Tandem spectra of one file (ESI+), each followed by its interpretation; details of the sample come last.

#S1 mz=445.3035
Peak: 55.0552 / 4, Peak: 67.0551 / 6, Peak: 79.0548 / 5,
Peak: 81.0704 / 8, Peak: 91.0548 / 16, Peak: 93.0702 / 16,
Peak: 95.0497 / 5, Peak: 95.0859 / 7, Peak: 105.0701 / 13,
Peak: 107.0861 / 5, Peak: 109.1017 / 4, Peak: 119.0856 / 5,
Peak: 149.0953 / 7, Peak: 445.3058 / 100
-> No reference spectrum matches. Tentative formulas, best first: C24H42N2NaO4+ 0.13. Low-mass fragments fit 105.0701 C8H9+, 93.0702 C7H9+, 91.0548 C7H7+. Often a marker: 91.0548 (benzyl or tropylium); isomers are possible. Observed at 6.6 min. Energy setting: 60.

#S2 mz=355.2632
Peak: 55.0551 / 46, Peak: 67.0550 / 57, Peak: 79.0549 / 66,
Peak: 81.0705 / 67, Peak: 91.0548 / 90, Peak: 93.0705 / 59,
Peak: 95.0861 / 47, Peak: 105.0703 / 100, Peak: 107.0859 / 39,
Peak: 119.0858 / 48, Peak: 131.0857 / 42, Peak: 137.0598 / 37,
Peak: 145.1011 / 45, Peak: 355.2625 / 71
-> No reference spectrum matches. Tentative formulas, best first: C24H35O2+ 0.87. Under C24H35O2+: fragments: 105.0703 C8H9+, 93.0705 C7H9+, 91.0548 C7H7+, 81.0705 C6H9+, 79.0549 C6H7+, 67.0550 C5H7+. Observed at 4.0 min. Energy setting: 60.

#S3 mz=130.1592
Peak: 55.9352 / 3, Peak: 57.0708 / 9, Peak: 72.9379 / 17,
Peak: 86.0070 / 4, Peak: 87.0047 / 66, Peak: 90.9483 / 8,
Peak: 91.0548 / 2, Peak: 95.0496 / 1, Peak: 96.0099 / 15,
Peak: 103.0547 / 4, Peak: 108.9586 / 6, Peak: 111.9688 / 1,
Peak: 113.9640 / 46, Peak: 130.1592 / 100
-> Tentative composition C8H20N+. Some main peaks are unassigned, so the spectrum may be mixed. Observed at 4.4 min. Energy setting: 60.

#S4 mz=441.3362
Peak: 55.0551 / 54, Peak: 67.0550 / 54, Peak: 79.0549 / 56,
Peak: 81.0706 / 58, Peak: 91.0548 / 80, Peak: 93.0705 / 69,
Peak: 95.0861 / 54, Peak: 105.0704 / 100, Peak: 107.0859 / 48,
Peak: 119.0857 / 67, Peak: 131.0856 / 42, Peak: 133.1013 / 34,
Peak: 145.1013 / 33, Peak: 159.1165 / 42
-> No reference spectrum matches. Formula: undetermined. Low-mass fragments fit 105.0704 C8H9+, 93.0705 C7H9+, 91.0548 C7H7+. Often a marker: 91.0548 (benzyl or tropylium); isomers are possible. Observed at 4.4 min. Energy setting: 60.

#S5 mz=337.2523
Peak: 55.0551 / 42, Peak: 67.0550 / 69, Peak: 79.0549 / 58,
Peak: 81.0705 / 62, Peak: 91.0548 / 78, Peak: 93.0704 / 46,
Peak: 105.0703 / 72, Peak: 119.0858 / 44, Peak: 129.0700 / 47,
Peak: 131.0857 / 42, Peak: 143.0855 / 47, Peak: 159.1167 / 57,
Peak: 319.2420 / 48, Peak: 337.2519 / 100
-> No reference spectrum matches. Formula: undetermined. Low-mass fragments fit 105.0703 C8H9+, 91.0548 C7H7+, 81.0705 C6H9+. Often a marker: 91.0548 (benzyl or tropylium); isomers are possible. Observed at 4.6 min. Energy setting: 60.

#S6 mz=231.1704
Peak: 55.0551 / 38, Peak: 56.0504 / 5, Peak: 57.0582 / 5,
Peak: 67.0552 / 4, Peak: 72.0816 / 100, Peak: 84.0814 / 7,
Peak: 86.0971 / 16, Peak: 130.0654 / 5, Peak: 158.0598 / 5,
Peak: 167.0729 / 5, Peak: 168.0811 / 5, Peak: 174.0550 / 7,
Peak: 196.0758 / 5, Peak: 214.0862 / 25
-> [M+H]+ of C11H22N2O3; a weak lead is Valylleucine, CC(C)CC(NC(=O)C(N)C(C)C)C(=O)O or something close to it. Class: Carboxylic acids and derivatives. Observed at 3.2 min. Energy setting: 60.
Structure candidates for C11H22N2O3 [M+H]+, most likely first: 0.56 Valylleucine, CC(C)CC(NC(=O)C(N)C(C)C)C(=O)O | 0.04 ValylIsoleucine, CCC(C)C(NC(=O)C(N)C(C)C)C(=O)O | 0.40 other

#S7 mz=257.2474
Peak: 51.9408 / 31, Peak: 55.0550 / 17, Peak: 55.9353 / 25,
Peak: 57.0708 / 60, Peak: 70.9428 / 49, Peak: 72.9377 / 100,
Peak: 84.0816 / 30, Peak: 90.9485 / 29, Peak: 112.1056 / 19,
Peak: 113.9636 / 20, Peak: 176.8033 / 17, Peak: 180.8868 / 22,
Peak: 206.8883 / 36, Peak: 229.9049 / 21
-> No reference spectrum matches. Formula: undetermined. The spectrum may be mixed. Observed at 2.2 min. Energy setting: 60.

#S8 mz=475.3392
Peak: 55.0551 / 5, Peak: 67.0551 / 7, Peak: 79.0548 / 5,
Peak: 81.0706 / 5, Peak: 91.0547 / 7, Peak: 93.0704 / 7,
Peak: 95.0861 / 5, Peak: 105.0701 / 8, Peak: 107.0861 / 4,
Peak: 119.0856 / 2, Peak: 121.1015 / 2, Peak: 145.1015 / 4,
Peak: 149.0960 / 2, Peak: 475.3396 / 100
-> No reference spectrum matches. Formula: undetermined. Low-mass fragments fit 105.0701 C8H9+, 93.0704 C7H9+, 91.0547 C7H7+. Often a marker: 91.0547 (benzyl or tropylium); isomers are possible. Observed at 5.7 min. Energy setting: 60.

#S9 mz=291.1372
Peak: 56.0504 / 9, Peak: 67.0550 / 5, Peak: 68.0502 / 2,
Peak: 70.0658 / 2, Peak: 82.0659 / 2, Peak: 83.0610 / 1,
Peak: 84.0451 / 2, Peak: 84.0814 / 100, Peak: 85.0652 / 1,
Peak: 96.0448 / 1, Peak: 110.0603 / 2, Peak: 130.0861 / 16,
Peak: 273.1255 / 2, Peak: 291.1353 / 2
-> Tentative composition C11H20N3O6+. What was isolated is the M+1 isotope of that ion. Observed at 1.6 min. Energy setting: 60.

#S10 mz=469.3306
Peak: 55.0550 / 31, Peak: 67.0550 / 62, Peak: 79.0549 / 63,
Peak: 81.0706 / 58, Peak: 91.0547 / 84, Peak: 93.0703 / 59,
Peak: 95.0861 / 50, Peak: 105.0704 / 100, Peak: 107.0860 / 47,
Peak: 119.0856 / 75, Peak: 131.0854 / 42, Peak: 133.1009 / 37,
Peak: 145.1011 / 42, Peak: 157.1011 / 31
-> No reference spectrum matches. Tentative formulas, best first: C22H49N2O6S+ 0.13. Low-mass fragments fit 119.0856 C9H11+, 105.0704 C8H9+, 91.0547 C7H7+. Often a marker: 91.0547 (benzyl or tropylium); isomers are possible. Observed at 4.2 min. Energy setting: 60.

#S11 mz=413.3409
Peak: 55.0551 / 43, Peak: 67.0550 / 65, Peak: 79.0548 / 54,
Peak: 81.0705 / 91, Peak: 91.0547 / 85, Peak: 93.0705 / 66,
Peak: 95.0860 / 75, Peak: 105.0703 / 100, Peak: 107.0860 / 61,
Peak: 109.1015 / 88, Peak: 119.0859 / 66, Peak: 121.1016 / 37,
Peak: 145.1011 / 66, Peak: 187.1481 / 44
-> The ion is C28H45O2+. A better scan would help confirm this. Observed at 6.8 min. Energy setting: 60.

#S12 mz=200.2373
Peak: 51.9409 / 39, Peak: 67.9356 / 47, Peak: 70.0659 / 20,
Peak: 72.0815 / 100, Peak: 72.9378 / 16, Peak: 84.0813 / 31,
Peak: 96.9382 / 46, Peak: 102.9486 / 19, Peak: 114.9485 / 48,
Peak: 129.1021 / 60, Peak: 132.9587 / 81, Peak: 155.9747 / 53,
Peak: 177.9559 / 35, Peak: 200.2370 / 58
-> Tentative composition C13H30N+. Some main peaks are unassigned, so the spectrum may be mixed. The spectrum may be mixed. Observed at 1.6 min. Energy setting: 60.

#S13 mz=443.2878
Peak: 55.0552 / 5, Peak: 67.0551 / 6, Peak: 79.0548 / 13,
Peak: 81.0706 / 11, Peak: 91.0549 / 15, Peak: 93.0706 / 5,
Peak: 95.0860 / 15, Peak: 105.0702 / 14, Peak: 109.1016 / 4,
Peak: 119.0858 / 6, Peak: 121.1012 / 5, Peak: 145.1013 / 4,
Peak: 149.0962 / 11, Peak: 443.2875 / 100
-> Tentative composition C24H40N2NaO4+. Another ion of the same compound would help confirm this. Observed at 6.0 min. Energy setting: 60.

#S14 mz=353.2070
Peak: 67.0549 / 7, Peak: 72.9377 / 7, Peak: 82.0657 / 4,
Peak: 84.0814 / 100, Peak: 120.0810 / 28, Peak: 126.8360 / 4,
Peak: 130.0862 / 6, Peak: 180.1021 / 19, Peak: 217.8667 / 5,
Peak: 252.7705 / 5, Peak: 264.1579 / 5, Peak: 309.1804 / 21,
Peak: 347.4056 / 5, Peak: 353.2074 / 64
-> Tentative composition C18H29N2O5+. Observed at 2.5 min. Energy setting: 60.

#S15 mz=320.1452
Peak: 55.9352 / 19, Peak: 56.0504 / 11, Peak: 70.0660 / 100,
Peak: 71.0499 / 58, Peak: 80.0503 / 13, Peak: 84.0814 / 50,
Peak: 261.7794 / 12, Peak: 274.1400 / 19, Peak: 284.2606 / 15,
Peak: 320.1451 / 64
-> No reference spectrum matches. Formula: undetermined. Precursor loses CH2O2 to 274.1400. Low-mass fragments fit 84.0814 C5H10N+. Often a marker: 84.0814 (lysine or pipecolate immonium); isomers are possible. Observed at 1.9 min. Energy setting: 60.

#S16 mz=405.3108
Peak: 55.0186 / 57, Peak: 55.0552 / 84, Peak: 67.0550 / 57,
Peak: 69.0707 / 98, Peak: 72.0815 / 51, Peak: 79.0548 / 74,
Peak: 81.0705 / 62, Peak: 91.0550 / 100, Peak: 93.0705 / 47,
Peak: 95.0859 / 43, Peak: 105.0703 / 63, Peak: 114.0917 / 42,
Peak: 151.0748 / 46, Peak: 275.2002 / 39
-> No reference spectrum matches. Formula: undetermined. Low-mass fragments fit 105.0703 C8H9+, 91.0550 C7H7+, 79.0548 C6H7+. Often a marker: 91.0550 (benzyl or tropylium); isomers are possible. Observed at 6.7 min. Energy setting: 60.

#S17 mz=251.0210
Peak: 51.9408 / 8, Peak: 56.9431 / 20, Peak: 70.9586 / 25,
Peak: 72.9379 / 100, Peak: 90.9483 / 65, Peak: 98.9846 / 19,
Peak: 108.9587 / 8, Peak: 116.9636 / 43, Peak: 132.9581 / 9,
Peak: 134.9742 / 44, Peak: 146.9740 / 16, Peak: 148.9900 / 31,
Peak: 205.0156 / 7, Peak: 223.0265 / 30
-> Likely inorganic or metal-containing ion. Observed at 2.4 min. Energy setting: 60.

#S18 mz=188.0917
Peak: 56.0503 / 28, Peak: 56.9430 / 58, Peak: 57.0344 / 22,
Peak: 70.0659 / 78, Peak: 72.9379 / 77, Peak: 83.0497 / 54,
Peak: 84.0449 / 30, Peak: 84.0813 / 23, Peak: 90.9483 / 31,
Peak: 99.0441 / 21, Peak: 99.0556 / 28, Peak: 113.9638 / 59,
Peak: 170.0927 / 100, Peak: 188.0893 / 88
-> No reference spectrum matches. Formula: undetermined. Precursor loses C5H8O4 to 56.0503. Low-mass fragments fit 84.0449 C4H6NO+, 83.0497 C5H7O+, 70.0659 C4H8N+. Often a marker: 84.0449 (glutamate or glutamine fragment), 70.0659 (proline immonium); isomers are possible. Observed at 2.3 min. Energy setting: 60.

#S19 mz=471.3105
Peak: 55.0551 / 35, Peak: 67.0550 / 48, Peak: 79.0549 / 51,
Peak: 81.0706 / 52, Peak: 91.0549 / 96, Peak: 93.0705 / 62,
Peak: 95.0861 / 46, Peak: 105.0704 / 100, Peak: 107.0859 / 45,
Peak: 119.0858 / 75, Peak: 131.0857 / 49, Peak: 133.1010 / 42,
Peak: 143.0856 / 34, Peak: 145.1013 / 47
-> Tentative composition C29H43O5+. Observed at 4.6 min. Energy setting: 60.

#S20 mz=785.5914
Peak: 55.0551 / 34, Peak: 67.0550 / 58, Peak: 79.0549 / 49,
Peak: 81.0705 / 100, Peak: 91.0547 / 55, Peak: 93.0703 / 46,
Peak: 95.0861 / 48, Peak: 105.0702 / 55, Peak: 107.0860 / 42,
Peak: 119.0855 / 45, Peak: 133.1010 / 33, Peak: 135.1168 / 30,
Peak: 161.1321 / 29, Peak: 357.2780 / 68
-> Tentative composition C48H81O8+. Observed at 5.7 min. Energy setting: 60.
Structure candidates for C24H40O4 [2M+H]+, most likely first: 0.10 Hyodeoxycholic acid, CC(CCC(=O)O)C1CCC2C3CC(O)C4CC(O)CCC4(C)C3CCC12C | 0.09 ChenoDeoxyCholic acid, CC(CCC(=O)O)C1CCC2C3C(O)CC4CC(O)CCC4(C)C3CCC12C | 0.06 CC(CCC(=O)O)C1CCC2C3CCC4CC(O)CCC4(C)C3C(O)CC12C | 0.04 3beta,4beta-Dihydroxy-5beta-cholan-24-oic acid, CC(CCC(=O)O)C1CCC2C3CCC4C(O)C(O)CCC4(C)C3CCC12C | 0.71 other

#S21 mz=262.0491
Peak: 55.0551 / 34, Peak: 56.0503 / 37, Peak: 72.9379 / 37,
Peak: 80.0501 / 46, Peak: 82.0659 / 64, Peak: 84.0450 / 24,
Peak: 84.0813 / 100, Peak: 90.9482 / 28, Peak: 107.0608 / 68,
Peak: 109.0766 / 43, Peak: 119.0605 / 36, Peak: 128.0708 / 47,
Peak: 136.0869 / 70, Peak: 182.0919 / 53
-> Main product ions: 136.0869 C7H10N3+, 107.0608 C6H7N2+, 84.0813 C5H10N+, 82.0659 C5H8N+. Likely formula C8H11N3O5S ([M+H]+, ion C8H12N3O5S+). The spectrum may be mixed. Observed at 1.6 min. Energy setting: 60.

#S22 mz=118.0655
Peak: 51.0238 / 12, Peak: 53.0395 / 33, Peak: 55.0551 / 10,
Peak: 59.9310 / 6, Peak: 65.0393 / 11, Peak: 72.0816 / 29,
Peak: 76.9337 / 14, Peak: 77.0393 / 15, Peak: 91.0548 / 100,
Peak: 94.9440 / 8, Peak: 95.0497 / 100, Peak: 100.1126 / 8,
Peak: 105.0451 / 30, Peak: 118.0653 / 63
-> Tentative composition C8H8N+. May be an in-source fragment. Observed at 3.5 min. Energy setting: 60.

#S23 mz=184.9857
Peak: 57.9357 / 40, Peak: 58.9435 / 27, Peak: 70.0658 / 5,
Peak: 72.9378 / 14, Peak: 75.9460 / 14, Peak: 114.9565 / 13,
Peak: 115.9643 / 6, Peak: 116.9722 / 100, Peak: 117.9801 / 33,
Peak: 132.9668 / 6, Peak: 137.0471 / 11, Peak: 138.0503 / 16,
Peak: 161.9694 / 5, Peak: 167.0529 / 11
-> Likely inorganic or metal-containing ion. Observed at 2.4 min. Energy setting: 60.

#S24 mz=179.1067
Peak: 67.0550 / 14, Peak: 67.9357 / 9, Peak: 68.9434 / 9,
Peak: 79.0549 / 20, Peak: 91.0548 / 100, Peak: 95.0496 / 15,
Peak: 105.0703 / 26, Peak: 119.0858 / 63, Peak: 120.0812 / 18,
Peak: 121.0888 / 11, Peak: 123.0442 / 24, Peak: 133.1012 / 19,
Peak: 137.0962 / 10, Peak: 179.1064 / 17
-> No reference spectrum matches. Tentative formulas, best first: C11H15O2+ 0.94. Precursor loses CH2O2 to 133.1012, C4H8 to 123.0442, C2H4O2 to 119.0858. Low-mass fragments fit 119.0858 C9H11+, 105.0703 C8H9+, 91.0548 C7H7+. Often a marker: 91.0548 (benzyl or tropylium); isomers are possible. Observed at 3.7 min. Energy setting: 60.

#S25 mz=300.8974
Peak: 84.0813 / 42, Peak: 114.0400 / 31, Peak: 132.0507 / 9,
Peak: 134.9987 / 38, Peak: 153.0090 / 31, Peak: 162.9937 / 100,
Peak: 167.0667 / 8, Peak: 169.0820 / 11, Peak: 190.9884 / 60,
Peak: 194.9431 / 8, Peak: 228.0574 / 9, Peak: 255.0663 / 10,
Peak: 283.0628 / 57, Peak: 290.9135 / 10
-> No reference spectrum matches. Formula: undetermined. Low-mass fragments fit 84.0813 C5H10N+. Often a marker: 84.0813 (lysine or pipecolate immonium); isomers are possible. The spectrum may be mixed. Observed at 1.3 min. Energy setting: 60.

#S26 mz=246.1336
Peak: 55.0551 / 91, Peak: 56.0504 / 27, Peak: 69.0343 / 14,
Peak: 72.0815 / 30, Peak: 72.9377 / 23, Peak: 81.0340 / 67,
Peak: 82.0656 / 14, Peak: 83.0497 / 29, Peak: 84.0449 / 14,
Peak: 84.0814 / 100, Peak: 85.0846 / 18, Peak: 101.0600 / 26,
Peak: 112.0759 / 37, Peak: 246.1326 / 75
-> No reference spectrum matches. Formula: undetermined. Precursor loses C6H10O5 to 84.0814. Low-mass fragments fit 112.0759 C6H10NO+, 84.0814 C5H10N+, 81.0340 C5H5O+. Often a marker: 84.0814 (lysine or pipecolate immonium); isomers are possible. Observed at 2.6 min. Energy setting: 60.

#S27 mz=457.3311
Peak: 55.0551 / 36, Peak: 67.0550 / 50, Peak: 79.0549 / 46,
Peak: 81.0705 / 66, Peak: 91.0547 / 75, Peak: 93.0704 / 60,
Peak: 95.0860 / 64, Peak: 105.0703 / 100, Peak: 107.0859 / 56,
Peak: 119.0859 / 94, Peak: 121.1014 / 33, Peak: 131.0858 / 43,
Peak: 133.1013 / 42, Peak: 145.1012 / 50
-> Likely formula C29H44O4 ([M+H]+, ion C29H45O4+). Observed at 6.2 min. Energy setting: 60.
Structure candidates for C29H44O4 [M+H]+, most likely first: 0.09 30-Norhederagenin, C=C1CCC2(C(=O)O)CCC3(C)C(=CCC4C5(C)CCC(O)C(C)(CO)C5CCC43C)C2C1 | 0.04 CC1=C2C3=CCC4C5(C)CC(O)C(O)C(C)C5CCC4(C)C3(C)CCC2(C(=O)O)CCC1C | 0.87 other

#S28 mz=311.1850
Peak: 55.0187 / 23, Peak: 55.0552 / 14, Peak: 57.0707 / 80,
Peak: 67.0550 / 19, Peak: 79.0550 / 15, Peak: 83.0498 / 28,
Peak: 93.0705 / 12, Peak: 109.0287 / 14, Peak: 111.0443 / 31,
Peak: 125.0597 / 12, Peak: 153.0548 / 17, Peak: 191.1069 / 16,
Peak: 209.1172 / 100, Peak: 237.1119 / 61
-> Assigned ions: 209.1172 C12H17O3+, 111.0443 C6H7O2+, 83.0498 C5H7O+, 67.0550 C5H7+, 57.0707 C4H9+, 55.0187 C3H3O+. Likely formula C17H26O5 ([M+H]+, ion C17H27O5+). Observed at 6.3 min. Energy setting: 60.

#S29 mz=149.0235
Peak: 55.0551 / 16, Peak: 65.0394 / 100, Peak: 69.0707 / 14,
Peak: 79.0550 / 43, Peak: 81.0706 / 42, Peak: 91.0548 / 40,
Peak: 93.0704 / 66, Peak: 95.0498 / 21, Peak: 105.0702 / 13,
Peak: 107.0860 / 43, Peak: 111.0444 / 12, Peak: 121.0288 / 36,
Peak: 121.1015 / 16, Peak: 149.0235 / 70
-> Tentative composition C8H5O3+. Some main peaks are unassigned, so the spectrum may be mixed. Observed at 4.8 min. Energy setting: 60.

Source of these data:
Species: Rattus norvegicus
MS platform: Thermo Q Exactive Orbitrap
Sample metadata: treatment: Rhododendron molle extract; material: feces; time: 2 weeks; dose: 0.315 g/kg body weight; health: CCl4-induced liver fibrosis; chromatography: Reversed phase; ACQUITY UPLC HSS T3 (100 x 2.1mm, 1.8um)
Title: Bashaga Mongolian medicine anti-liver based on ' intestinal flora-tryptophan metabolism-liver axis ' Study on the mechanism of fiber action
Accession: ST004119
